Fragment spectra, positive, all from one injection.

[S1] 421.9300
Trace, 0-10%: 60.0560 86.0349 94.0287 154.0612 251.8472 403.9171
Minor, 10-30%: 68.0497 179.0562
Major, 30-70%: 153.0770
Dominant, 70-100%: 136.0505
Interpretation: Low-mass fragments fit 154.0612 C6H8N3O2+, 153.0770 C6H9N4O+, 68.0497 C4H6N+. Retention 2.1 min.

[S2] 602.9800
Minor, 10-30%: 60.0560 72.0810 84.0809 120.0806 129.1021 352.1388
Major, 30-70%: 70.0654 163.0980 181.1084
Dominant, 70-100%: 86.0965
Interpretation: Low-mass fragments fit 129.1021 C6H13N2O+, 120.0806 C8H10N+, 86.0965 C5H12N+, 84.0809 C5H10N+, 72.0810 C4H10N+, 70.0654 C4H8N+. Retention 2.1 min.

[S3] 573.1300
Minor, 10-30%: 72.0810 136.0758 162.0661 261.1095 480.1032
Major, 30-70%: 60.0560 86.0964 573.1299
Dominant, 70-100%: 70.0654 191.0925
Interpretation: Low-mass fragments fit 136.0758 C8H10NO+, 86.0964 C5H12N+, 72.0810 C4H10N+, 70.0654 C4H8N+. Retention 2.1 min.

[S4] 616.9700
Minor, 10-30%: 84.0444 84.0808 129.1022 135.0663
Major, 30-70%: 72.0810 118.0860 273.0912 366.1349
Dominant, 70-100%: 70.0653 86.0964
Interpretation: Low-mass fragments fit 135.0663 C6H7N4+, 129.1022 C6H13N2O+, 118.0860 C5H12NO2+, 86.0964 C5H12N+, 84.0808 C5H10N+, 84.0444 C4H6NO+, 72.0810 C4H10N+, 70.0653 C4H8N+. Retention 2.1 min.

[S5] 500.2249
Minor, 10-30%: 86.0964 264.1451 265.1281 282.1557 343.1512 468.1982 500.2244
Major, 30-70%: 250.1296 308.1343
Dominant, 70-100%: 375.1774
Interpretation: Losses from the precursor: CH4O to 468.1982. Low-mass fragments fit 86.0964 C5H12N+. Formula candidates: C20H39NO11P+ 0.43; C25H35NNaO8+ 0.16. Retention 2.2 min.

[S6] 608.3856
Minor, 10-30%: 72.0810 84.0807 87.0440 [C4H7O2+] 120.0809 129.1022 177.1120 [C8H17O4+]
Major, 30-70%: 70.0654 86.0964 133.0858 [C6H13O3+]
Dominant, 70-100%: 89.0597 [C4H9O2+]
Interpretation: Best ion formula, uncertain: C26H58NO14+. Retention 2.2 min.

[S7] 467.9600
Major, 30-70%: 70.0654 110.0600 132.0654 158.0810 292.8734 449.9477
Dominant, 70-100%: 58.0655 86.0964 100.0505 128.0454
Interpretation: Low-mass fragments fit 158.0810 C7H12NO3+, 132.0654 C5H10NO3+, 110.0600 C6H8NO+, 100.0505 C3H6N3O+, 86.0964 C5H12N+, 70.0654 C4H8N+, 58.0655 C3H8N+. Retention 2.2 min.

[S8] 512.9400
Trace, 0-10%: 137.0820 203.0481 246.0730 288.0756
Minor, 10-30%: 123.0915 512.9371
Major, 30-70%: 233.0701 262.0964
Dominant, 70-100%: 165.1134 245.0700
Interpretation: Low-mass fragments fit 165.1134 C8H13N4+, 137.0820 C6H9N4+, 123.0915 C7H11N2+. Retention 2.2 min.

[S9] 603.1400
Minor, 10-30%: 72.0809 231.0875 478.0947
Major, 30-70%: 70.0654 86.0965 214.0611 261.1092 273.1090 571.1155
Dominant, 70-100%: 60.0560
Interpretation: Losses from the precursor: CH4O to 571.1155. Low-mass fragments fit 86.0965 C5H12N+, 72.0809 C4H10N+, 70.0654 C4H8N+. Retention 2.3 min.

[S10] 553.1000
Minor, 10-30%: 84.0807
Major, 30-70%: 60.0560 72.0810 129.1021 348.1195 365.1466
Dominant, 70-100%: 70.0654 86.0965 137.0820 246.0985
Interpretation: Low-mass fragments fit 137.0820 C6H9N4+, 129.1021 C6H13N2O+, 86.0965 C5H12N+, 84.0807 C5H10N+, 72.0810 C4H10N+, 70.0654 C4H8N+. Retention 2.3 min.

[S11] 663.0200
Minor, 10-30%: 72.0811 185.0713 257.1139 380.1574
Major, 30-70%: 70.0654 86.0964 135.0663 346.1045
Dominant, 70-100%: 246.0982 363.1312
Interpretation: Low-mass fragments fit 135.0663 C6H7N4+, 86.0964 C5H12N+, 72.0811 C4H10N+, 70.0654 C4H8N+. Retention 2.3 min.

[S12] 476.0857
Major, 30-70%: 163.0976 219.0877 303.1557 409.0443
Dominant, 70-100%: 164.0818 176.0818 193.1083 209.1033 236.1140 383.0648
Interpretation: Low-mass fragments fit 163.0976 C8H11N4+. Retention 2.3 min.

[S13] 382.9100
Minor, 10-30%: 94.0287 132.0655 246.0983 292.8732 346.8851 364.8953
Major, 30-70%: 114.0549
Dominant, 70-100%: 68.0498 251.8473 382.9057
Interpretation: Low-mass fragments fit 132.0655 C5H10NO3+, 114.0549 C5H8NO2+, 94.0287 C5H4NO+, 68.0498 C4H6N+. Retention 2.4 min.

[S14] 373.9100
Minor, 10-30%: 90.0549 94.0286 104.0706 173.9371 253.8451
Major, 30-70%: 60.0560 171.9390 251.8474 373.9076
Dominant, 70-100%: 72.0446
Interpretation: Low-mass fragments fit 104.0706 C4H10NO2+, 94.0286 C5H4NO+, 90.0549 C3H8NO2+, 72.0446 C3H6NO+. Retention 2.4 min.

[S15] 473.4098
Trace, 0-10%: 70.0653 [C4H8N+] 87.0442 [C4H7O2+] 89.0597 133.0858 229.1181 234.1856 [C15H24NO+] 236.2009 [C15H26NO+]
Minor, 10-30%: 86.0964 [C5H12N+] 201.1232
Dominant, 70-100%: 473.4097 [C30H53N2O2+ precursor]
Interpretation: Best ion formula, uncertain: C30H53N2O2+. A better scan would help confirm this. Retention 2.4 min.

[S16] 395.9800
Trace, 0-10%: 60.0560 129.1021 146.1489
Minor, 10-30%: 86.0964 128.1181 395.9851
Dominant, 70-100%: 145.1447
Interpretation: Low-mass fragments fit 145.1447 C6H17N4+, 129.1021 C6H13N2O+, 128.1181 C6H14N3+, 86.0964 C5H12N+. Retention 2.4 min.

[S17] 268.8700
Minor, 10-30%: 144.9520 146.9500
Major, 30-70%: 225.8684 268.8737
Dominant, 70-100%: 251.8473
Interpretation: Likely inorganic or metal-containing ion. Retention 2.5 min.

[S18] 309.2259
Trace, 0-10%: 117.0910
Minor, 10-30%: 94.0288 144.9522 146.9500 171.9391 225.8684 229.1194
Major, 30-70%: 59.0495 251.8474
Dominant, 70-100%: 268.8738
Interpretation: Ion formula C15H33O6+; adduct and structure open. A better scan would help confirm this. Much of the strong signal is not assigned to this ion. Retention 2.5 min.

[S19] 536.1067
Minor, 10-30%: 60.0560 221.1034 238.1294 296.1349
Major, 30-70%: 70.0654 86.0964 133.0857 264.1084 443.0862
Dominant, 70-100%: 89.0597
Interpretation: Low-mass fragments fit 133.0857 C6H13O3+, 89.0597 C4H9O2+, 86.0964 C5H12N+, 70.0654 C4H8N+. Retention 2.5 min.

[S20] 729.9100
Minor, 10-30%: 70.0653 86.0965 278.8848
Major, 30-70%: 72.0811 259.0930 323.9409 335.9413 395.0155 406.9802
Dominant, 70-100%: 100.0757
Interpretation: Low-mass fragments fit 100.0757 C5H10NO+, 86.0965 C5H12N+, 72.0811 C4H10N+, 70.0653 C4H8N+. Retention 2.5 min.

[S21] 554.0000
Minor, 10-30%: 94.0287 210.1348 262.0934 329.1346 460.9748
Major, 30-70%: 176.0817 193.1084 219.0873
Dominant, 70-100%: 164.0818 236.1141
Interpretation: Low-mass fragments fit 94.0287 C5H4NO+. Retention 2.6 min.

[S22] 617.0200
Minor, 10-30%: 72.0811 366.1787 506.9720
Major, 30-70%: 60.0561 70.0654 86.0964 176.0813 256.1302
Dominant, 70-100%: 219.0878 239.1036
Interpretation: Low-mass fragments fit 86.0964 C5H12N+, 72.0811 C4H10N+, 70.0654 C4H8N+. Retention 2.6 min.

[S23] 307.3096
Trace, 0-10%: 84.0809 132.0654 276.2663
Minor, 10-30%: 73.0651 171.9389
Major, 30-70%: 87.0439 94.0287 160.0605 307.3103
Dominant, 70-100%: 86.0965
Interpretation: Low-mass fragments fit 94.0287 C5H4NO+, 87.0439 C4H7O2+, 86.0965 C5H12N+, 84.0809 C5H10N+, 73.0651 C4H9O+. Retention 2.6 min.

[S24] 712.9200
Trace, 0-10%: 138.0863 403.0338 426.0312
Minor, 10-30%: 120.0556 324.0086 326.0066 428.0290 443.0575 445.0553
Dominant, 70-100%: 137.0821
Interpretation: Low-mass fragments fit 137.0821 C6H9N4+, 120.0556 C6H6N3+. Retention 2.6 min.

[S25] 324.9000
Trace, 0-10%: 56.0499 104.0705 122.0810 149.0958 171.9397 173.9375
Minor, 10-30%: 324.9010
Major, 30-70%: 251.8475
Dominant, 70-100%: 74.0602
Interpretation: Low-mass fragments fit 122.0810 C4H12NO3+, 74.0602 C3H8NO+, 56.0499 C3H6N+. Retention 2.7 min.

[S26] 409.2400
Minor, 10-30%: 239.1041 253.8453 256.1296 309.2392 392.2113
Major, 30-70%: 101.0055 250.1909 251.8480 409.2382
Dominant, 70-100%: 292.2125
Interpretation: Unassigned. Retention 2.7 min.

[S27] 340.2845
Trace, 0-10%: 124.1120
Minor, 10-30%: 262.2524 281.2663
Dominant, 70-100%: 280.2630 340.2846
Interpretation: Losses from the precursor: C2H4O2 to 280.2630. Formula candidates: C20H38NO3+ 0.84. The first would be C20H37NO3 as [M+H]+. Under C20H38NO3+: fragments: 280.2630 C18H34NO+, 262.2524 C18H32N+, 124.1120 C8H14N+. Retention 2.8 min.

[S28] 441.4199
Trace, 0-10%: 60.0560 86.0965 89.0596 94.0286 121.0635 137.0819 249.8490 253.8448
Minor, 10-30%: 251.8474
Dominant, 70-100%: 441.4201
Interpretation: Low-mass fragments fit 94.0286 C5H4NO+, 89.0596 C4H9O2+, 86.0965 C5H12N+. Retention 2.8 min.

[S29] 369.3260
Trace, 0-10%: 87.0440 122.0810 190.1594 [C13H20N+] 204.1746 [C14H22N+] 312.2668 324.2682 [C23H34N+ (loss of C2H7N)] 326.2832 [C23H36N+ (loss of C2H5N)]
Minor, 10-30%: 178.1588 [C12H20N+]
Major, 30-70%: 192.1746 [C13H22N+]
Dominant, 70-100%: 369.3263 [C25H41N2+ precursor]
Interpretation: C25H41N2+; most likely C25H40N2 as [M+H]+. No structure assigned. Retention 2.8 min.
Candidates for C25H40N2 [M+H]+, with the chance of each: Haliclonadiamine, C1=CC2C(CC3CCCCC32)NCCCNC2CC3CCCCC3C2C=C1, p=0.13; not listed, p=0.87

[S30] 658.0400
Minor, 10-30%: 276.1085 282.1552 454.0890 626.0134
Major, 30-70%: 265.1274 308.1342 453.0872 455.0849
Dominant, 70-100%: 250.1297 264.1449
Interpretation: Losses from the precursor: CH4O to 626.0134. Retention 2.8 min.

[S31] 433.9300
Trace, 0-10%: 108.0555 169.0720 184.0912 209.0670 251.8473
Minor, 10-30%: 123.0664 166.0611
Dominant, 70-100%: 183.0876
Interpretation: Low-mass fragments fit 169.0720 C6H9N4O2+, 123.0664 C5H7N4+, 108.0555 C5H6N3+. Retention 2.8 min.

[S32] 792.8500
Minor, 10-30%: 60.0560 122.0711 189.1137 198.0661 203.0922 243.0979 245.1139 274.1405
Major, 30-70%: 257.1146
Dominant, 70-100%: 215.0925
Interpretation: Low-mass fragments fit 122.0711 C6H8N3+. Retention 2.9 min.

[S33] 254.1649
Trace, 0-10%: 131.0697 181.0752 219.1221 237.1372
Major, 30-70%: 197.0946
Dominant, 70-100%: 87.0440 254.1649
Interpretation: Best ion formula, uncertain: C15H25OS+. The selected precursor is its M+1 isotope peak. Retention 2.9 min.

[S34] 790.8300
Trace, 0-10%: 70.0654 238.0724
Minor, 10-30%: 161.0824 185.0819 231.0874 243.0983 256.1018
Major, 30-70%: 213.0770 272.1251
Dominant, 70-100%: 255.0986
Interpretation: Low-mass fragments fit 70.0654 C4H8N+. Retention 3.0 min.

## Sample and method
Source given for the study: environmental samples
MS platform: Q Exactive
Preparation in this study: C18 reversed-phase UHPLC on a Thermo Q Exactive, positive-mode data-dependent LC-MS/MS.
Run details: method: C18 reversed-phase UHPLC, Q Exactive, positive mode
Study: EMP 500 Metabolomics
